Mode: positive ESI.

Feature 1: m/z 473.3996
207.102: 100 C12H15O3+
71.086: 33 C5H11+
111.118: 30
95.085: 24 C7H11+
97.101: 23 C7H13+
471.772: 21
143.085: 17 C11H11+
413.380: 16
289.221: 14
164.863: 14
207.129: 13
440.128: 12
61.085: 10
95.095: 10
104.950: 9
85.886: 9
137.029: 9
327.141: 8
131.115: 8
204.122: 8
289.233: 8
207.149: 8
471.791: 8
71.101: 7
413.399: 7
460.830: 7
387.987: 7
432.367: 6
471.807: 5
What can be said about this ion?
Tentatively alpha-TOCHOPHERYL ACETATE, CC(=O)Oc1c(C)c(C)c2c(c1C)CCC(C)(CCCC(C)CCCC(C)CCCC(C)C)O2 or a related isomer (C31H52O3, [M+H]+). Eluted at 29 s.
Candidates for C31H52O3 [M+H]+, with the chance of each: alpha-TOCHOPHERYL ACETATE, CC(=O)Oc1c(C)c(C)c2c(c1C)CCC(C)(CCCC(C)CCCC(C)CCCC(C)C)O2, p=0.56; CC(=O)Oc1c(C)c(C)c2c(c1C)C(C)C(C)(CCCC(C)CCCC(C)CCCC(C)C)O2, p=0.04; CCC(CCCC(C)CCCC(C)C)CCC1(C)CCc2c(C)c(OC(C)=O)c(C)c(C)c2O1, p=0.03; CC(=O)Oc1c(C)c(C)c(O)c(CC=C(C)CCCC(C)CCCC(C)CCCC(C)C)c1C (in silico), p=0.03; not listed, p=0.34

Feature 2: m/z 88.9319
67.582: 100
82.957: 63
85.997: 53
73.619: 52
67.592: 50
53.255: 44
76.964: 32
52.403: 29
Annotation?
Reads as inorganic or metal-containing ion. A better scan would help confirm this. Eluted at 36 s.

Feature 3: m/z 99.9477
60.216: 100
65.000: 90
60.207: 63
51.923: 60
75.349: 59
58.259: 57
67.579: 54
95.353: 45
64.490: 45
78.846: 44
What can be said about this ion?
Reads as inorganic or metal-containing ion. A better scan would help confirm this. Eluted at 37 s.

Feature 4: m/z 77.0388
51.023: 100 C4H3+ (C2H2 lost)
77.039: 14 C6H5+ precursor
50.015: 10
Identity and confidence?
Ion formula probably C6H5+. A better scan would help confirm this. Eluted at 412 s.

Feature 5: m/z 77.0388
51.023: 100 C4H3+ (C2H2 lost)
77.039: 12 C6H5+ precursor
50.015: 10 C4H2+•
Which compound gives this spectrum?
Ion formula probably C6H5+. A better scan would help confirm this. Eluted at 415 s.

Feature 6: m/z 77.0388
51.023: 100 C4H3+ (C2H2 lost)
77.039: 13 C6H5+ precursor
50.015: 9
74.015: 2
Best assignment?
Ion formula probably C6H5+. A better scan would help confirm this. Eluted at 418 s.

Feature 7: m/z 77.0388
51.023: 100 C4H3+ (C2H2 lost)
77.039: 14 C6H5+ precursor
50.015: 9
51.043: 2
What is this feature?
Ion formula probably C6H5+. Eluted at 420 s.

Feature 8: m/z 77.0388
51.023: 100 C4H3+ (C2H2 lost)
77.039: 18 C6H5+ precursor
50.015: 9
Best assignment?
Composition C6H5+; not identified further. A better scan would help confirm this. Eluted at 423 s.

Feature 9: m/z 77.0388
51.023: 100 C4H3+ (C2H2 lost)
77.039: 16 C6H5+ precursor
50.016: 7
51.043: 5
51.063: 2
Annotation?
Ion formula probably C6H5+. Eluted at 426 s.

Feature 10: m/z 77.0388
51.023: 100 C4H3+ (C2H2 lost)
77.039: 12 C6H5+ precursor
50.015: 11 C4H2+•
What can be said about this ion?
Composition C6H5+; not identified further. Eluted at 428 s.

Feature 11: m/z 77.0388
51.023: 100 C4H3+ (C2H2 lost)
77.038: 14 C6H5+ precursor
50.015: 9
51.062: 2
What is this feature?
Ion formula probably C6H5+. Eluted at 431 s.

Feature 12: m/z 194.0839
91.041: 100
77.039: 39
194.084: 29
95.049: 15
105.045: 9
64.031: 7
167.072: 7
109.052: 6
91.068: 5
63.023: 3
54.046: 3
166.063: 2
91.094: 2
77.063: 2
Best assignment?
Candidate ion formulas, none certain: C7H16NO3S+ 0.25. Eluted at 432 s.

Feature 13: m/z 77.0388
51.023: 100 C4H3+ (C2H2 lost)
77.039: 61 C6H5+ precursor
50.015: 9
51.062: 2
What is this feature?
Composition C6H5+; not identified further. Eluted at 434 s.

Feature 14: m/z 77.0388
51.023: 100 C4H3+ (C2H2 lost)
77.039: 82 C6H5+ precursor
50.016: 18 C4H2+•
51.043: 6
75.023: 4
51.051: 3
51.056: 2
What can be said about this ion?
Ion formula probably C6H5+. May be an in-source fragment. Eluted at 437 s.

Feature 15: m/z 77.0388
77.039: 100 C6H5+ precursor
51.023: 84 C4H3+ (C2H2 lost)
50.016: 9
66.010: 3
51.050: 2
50.024: 2
55.780: 2
75.023: 2
What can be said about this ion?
Composition C6H5+; not identified further. A better scan would help confirm this. Eluted at 440 s.

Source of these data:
Organism: Bacillus subtilis
Instrument: 6545 Q-TOF LC/MS
Preparation in this study: Culture extracts analysed by LC-MS/MS on an Agilent 6545 Q-TOF.
Strain: NCIB 3610
Data set: Bacillus subtilis 3610 TTC induction preliminary results v1
